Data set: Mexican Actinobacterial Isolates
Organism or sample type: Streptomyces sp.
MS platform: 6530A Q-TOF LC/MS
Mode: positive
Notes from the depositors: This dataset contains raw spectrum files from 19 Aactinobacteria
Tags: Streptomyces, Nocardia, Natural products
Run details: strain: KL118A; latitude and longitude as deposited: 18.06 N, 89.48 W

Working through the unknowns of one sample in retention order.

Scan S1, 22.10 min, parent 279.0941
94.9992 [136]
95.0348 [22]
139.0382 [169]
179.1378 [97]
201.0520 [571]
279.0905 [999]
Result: Ion formula probably C18H16OP+. A better scan would help confirm this.

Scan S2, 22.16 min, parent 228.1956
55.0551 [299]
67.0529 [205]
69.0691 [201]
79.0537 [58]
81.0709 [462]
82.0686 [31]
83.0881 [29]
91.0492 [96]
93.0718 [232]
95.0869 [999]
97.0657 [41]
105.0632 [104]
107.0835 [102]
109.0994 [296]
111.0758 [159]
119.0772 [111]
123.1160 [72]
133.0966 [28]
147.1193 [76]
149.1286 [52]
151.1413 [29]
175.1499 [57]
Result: Ion formula C13H26NO2+; adduct and structure open. A better scan would help confirm this.

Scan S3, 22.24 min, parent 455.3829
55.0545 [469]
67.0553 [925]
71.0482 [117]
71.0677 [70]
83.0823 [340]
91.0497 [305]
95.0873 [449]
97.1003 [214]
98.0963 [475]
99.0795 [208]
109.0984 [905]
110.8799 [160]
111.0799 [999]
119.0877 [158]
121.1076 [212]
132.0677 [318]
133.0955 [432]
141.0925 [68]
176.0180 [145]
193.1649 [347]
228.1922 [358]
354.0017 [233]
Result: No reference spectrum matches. Formula: undetermined. Fragments with one fitting formula: 98.0963 C6H12N+, 67.0553 C5H7+, 55.0545 C4H7+.

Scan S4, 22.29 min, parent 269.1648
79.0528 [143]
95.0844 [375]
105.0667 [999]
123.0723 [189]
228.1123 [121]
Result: Peaks explained: 95.0844 C7H11+, 79.0528 C6H7+. Tentatively 1,3-Diphenethylurea, O=C(NCCc1ccccc1)NCCc1ccccc1 (C17H20N2O, [M+H]+). Some main peaks are unassigned, so the spectrum may be mixed.

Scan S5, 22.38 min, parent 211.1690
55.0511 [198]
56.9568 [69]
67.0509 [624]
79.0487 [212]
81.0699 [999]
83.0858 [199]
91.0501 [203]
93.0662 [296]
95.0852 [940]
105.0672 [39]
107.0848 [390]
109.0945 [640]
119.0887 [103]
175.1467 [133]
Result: Ion formula C13H23O2+; adduct and structure open. A better scan would help confirm this.

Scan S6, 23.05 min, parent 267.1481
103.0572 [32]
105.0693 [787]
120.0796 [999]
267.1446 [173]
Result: Main product ions: 120.0796 C8H10N+, 105.0693 C8H9+. Ion formula probably C17H19N2O+.

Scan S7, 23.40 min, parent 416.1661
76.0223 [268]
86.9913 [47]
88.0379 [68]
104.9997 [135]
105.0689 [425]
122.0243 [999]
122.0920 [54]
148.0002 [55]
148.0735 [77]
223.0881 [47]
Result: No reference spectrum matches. Candidate ion formulas, none certain: C21H26N3O4S+, score 0.19. Fragments with one fitting formula: 88.0379 C3H6NO2+.

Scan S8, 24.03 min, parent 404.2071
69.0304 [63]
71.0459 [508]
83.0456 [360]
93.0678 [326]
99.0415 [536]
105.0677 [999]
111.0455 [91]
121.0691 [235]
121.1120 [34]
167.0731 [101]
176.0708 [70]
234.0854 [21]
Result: Assigned ions: 105.0677 C8H9+, 93.0678 C7H9+. Ion formula probably C23H26N5O2+.
Chance of each structure for C23H27N5O3 [M+H-H2O]+: Prazobind, COc1cc2nc(N3CCN(C(=O)C4=CC5C=CC4CC5)CC3)nc(N)c2cc1OC, p=30%; other, p=70%

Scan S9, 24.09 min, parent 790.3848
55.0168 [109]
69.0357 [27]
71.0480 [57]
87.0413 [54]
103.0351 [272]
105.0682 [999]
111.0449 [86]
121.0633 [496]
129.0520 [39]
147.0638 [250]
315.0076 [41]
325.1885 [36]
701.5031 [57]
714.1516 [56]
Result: Likely formula C22H26O6 ([2M+NH4]+, ion C44H56NO12+). This ion alone may not settle the call.

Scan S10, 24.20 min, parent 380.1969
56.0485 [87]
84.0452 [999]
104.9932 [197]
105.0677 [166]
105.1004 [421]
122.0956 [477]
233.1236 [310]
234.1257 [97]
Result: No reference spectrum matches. Formula: undetermined. Fragments with one fitting formula: 105.1004 C4H13N2O+, 84.0452 C4H6NO+, 56.0485 C3H6N+. Commonly read as 84.0452 (glutamate or glutamine fragment), though other structures fit.

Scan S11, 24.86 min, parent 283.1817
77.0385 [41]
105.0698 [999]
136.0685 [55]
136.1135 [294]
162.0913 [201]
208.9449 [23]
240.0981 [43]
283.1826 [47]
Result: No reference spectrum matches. Candidate ion formulas, none certain: C18H23N2O+, score 0.64. Top candidate: [M+H]+ of C18H22N2O. If C18H23N2O+: fragment formulas: 162.0913 C10H12NO+, 105.0698 C8H9+, 77.0385 C6H5+.

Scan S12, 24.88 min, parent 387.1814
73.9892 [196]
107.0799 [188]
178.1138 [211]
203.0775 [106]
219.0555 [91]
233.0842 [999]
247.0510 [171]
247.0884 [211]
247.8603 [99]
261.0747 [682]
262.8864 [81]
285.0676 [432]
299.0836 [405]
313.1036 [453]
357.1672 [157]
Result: Ion formula probably C22H27O6+. A better scan would help confirm this. Some main peaks are unassigned, so the spectrum may be mixed.

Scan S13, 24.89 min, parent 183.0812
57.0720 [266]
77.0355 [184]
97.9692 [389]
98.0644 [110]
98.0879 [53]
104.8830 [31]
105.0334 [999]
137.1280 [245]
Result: Tentatively Benzophenone, O=C(c1ccccc1)c1ccccc1 (C13H10O, [M+H]+). Some main peaks are unassigned, so the spectrum may be mixed.

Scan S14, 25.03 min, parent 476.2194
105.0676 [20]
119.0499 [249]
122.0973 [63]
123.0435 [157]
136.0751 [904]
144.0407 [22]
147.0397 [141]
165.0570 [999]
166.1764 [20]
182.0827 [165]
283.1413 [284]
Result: Fragments: 283.1413 C17H19N2O2+, 136.0751 C8H10NO+, 123.0435 C7H7O2+, 119.0499 C8H7O+. [M+H]+ of C27H29N3O5; a weak lead is Phe-Phe-Tyr, NC(Cc1ccccc1)C(=O)NC(Cc1ccccc1)C(=O)NC(Cc1ccc(O)cc1)C(=O)O or something close to it.
Chance of each structure for C27H29N3O5 [M+H]+: Phe-Phe-Tyr, NC(Cc1ccccc1)C(=O)NC(Cc1ccccc1)C(=O)NC(Cc1ccc(O)cc1)C(=O)O, p=37%; Tyr-Phe-Phe, NC(Cc1ccc(O)cc1)C(=O)NC(Cc1ccccc1)C(=O)NC(Cc1ccccc1)C(=O)O, p=13%; other, p=50%

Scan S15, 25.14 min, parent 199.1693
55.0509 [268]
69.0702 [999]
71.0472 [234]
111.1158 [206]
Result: Likely formula C12H22O2 ([M+H]+, ion C12H23O2+).

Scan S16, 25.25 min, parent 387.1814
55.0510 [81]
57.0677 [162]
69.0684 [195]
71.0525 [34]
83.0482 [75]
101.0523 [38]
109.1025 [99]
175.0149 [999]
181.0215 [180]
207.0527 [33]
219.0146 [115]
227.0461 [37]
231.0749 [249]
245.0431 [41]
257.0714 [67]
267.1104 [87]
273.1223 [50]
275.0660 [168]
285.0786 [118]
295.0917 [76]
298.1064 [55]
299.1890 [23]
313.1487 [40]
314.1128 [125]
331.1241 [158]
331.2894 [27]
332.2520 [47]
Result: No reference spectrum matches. Formula: undetermined. Fragments with one fitting formula: 69.0684 C5H9+, 57.0677 C4H9+.

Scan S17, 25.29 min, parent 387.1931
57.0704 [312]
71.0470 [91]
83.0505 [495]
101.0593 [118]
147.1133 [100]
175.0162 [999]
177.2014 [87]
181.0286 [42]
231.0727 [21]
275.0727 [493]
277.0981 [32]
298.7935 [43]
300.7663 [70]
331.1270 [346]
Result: Ion formula probably C21H27N2O5+.

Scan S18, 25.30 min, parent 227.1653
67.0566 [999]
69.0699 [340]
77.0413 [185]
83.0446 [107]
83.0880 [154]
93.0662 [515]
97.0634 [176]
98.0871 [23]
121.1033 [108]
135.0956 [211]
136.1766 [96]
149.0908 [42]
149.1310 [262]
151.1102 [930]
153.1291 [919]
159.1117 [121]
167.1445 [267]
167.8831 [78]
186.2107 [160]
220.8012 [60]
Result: Fragment formulas: 151.1102 C10H15O+, 149.1310 C11H17+, 97.0634 C6H9O+, 69.0699 C5H9+. Ion formula C13H23O3+; adduct and structure open. Some main peaks are unassigned, so the spectrum may be mixed.

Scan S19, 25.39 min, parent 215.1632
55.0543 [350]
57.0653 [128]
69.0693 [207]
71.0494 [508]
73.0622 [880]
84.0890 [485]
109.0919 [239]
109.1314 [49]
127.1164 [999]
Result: Ion formula C12H23O3+; adduct and structure open. A better scan would help confirm this. Some main peaks are unassigned, so the spectrum may be mixed.
